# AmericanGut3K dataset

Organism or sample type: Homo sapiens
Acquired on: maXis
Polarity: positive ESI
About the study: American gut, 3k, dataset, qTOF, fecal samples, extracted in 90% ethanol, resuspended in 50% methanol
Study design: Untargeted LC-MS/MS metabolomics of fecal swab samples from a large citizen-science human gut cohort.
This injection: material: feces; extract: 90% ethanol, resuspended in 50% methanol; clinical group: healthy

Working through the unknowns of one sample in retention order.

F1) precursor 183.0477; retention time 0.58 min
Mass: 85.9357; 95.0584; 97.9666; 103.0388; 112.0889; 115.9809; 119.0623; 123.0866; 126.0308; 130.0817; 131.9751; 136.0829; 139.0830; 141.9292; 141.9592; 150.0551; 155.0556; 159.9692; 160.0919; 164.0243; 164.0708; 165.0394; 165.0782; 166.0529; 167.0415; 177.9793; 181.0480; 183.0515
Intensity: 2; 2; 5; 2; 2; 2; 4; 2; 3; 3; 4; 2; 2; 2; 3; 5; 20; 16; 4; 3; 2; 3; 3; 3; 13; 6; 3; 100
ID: Tentative composition C8H8NO4+. What was isolated is the M+1 isotope of that ion.

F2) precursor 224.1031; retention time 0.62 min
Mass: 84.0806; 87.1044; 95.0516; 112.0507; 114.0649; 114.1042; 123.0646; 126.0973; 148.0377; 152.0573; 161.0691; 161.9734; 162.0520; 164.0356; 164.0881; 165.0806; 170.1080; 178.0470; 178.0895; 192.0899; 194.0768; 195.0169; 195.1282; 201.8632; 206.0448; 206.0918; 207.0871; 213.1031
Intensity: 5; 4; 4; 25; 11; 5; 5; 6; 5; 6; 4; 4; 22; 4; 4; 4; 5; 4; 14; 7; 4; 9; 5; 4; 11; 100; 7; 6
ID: Ion formula C10H14N3O3+; adduct and structure open. A better scan would help confirm this.
Peak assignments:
- 84.0806 C5H10N+
- 112.0507 C4H6N3O+
- 114.0649 C4H8N3O+
- 206.0918 C10H12N3O2+

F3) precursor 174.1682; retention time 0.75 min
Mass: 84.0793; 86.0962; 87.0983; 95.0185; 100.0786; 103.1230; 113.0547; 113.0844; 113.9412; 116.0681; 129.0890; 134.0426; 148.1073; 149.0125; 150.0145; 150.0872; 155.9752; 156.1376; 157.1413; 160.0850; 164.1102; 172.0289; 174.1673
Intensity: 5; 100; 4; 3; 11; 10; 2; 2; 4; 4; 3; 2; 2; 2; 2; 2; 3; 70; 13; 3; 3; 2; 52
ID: Unassigned.
